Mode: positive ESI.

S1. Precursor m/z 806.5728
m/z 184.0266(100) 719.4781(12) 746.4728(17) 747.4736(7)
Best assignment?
Ion formula probably C46H81NO8P+. This scan alone may not settle the call. Elutes at 18.3 min.

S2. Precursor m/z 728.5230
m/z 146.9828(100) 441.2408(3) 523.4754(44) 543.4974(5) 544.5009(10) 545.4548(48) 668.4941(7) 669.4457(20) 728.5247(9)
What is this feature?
Ion C38H76NNaO8P+, likely [M+Na]+ of C38H76NO8P; structure open. Class: Glycerophospholipids. Elutes at 18.5 min.
Peak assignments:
  m/z 728.5247 precursor
  m/z 523.4754 C33H63O4+
  m/z 146.9828 C2H5NaO4P+

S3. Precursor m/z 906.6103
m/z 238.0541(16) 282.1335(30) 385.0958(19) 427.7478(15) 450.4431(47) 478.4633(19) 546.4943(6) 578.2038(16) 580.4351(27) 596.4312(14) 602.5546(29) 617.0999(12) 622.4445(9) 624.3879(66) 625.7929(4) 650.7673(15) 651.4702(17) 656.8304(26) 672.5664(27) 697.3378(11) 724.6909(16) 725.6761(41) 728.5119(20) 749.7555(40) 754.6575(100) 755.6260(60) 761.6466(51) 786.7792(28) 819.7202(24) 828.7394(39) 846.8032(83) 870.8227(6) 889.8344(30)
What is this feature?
Ion formula probably C47H89NO13P+. This ion alone may not settle the call. Elutes at 18.6 min.

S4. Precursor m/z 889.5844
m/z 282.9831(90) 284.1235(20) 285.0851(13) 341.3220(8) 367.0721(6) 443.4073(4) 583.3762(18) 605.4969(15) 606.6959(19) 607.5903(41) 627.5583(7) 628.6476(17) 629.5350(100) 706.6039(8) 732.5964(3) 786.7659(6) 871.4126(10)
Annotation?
Ion formula probably C47H86O13P+. This scan alone may not settle the call. Elutes at 18.7 min.

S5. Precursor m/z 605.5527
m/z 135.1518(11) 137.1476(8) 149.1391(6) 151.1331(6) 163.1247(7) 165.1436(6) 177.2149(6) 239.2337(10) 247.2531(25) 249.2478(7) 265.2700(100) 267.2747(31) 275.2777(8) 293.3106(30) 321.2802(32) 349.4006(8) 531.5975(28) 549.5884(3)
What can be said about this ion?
Ion formula probably C39H73O4+. Much of the strong signal is not assigned to this ion. Elutes at 18.7 min.

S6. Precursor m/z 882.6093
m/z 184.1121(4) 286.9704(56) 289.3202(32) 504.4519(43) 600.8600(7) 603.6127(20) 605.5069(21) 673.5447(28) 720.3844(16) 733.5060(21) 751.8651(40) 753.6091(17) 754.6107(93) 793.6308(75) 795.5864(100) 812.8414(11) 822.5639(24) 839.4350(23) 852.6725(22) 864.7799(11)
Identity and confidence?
Ion formula probably C45H89NO13P+. This ion alone may not settle the call. Elutes at 18.8 min.

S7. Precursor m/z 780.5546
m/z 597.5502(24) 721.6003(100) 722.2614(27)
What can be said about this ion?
Ion formula probably C42H80NNaO8P+. Much of the strong signal is not assigned to this ion. Elutes at 18.9 min.

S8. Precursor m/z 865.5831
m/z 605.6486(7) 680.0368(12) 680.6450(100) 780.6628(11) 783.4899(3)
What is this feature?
Ion formula probably C45H86O13P+. This ion alone may not settle the call. Much of the strong signal is not assigned to this ion. Elutes at 19.0 min.

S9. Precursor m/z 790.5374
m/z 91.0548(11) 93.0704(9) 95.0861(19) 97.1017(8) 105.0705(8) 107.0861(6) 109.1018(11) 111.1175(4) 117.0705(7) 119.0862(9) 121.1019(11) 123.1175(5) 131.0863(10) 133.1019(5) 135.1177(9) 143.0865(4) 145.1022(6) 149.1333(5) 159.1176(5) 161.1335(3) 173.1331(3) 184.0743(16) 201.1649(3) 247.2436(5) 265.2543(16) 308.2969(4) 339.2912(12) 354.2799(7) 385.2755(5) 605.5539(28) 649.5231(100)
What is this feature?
By mass alone: 145.1022 C11H13+, 135.1177 C10H15+, 133.1019 C10H13+, 131.0863 C10H11+, 121.1019 C9H13+, 119.0862 C9H11+, 117.0705 C9H9+, 109.1018 C8H13+, 107.0861 C8H11+, 105.0705 C8H9+, 97.1017 C7H13+, 95.0861 C7H11+, 93.0704 C7H9+, 91.0548 C7H7+. Elutes at 19.0 min.

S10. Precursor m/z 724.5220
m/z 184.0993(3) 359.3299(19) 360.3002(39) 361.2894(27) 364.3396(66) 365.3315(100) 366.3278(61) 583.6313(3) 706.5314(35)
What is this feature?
Ion formula probably C41H73NO7P+. What was isolated is the M+2 isotope of that ion. Elutes at 19.1 min.

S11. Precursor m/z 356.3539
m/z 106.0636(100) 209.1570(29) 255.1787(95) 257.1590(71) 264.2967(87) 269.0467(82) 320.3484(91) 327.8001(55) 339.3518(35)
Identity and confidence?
Ion C22H46NO2+, likely [M+H]+ of C22H45NO2; structure open. Elutes at 19.1 min.

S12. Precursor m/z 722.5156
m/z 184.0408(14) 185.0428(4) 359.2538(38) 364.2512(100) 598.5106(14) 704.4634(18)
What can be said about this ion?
Ion C41H73NO7P+, likely [M+H]+ of C41H72NO7P; structure open. Class: Glycerophospholipids. Elutes at 19.2 min.
Peak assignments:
  m/z 364.2512 C21H34NO4+
  m/z 184.0408 C11H6NO2+

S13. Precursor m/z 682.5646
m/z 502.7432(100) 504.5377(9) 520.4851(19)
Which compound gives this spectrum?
Likely inorganic or metal-containing ion. This scan alone may not settle the call. Elutes at 19.2 min.

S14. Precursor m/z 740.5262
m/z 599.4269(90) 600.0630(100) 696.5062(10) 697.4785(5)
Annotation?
The ion is C41H75NO8P+. This scan alone may not settle the call. Much of the strong signal is not assigned to this ion. Elutes at 19.3 min.

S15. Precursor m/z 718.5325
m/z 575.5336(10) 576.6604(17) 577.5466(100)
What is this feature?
Ion formula probably C39H75NO8P+. What was isolated is the M+2 isotope of that ion. Elutes at 19.4 min.

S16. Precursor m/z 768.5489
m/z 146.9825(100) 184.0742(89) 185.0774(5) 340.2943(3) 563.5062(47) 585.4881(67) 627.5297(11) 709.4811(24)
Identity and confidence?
Ion formula probably C43H77NO8P+. What was isolated is the M+2 isotope of that ion. Elutes at 19.5 min.

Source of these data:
Sample origin: Homo sapiens
Mass spectrometer: LTQ Orbitrap Velos
Time: 48 h
Treatment: viral protein S plasmid
Strain: HEK293T
Material: cells
Dataset: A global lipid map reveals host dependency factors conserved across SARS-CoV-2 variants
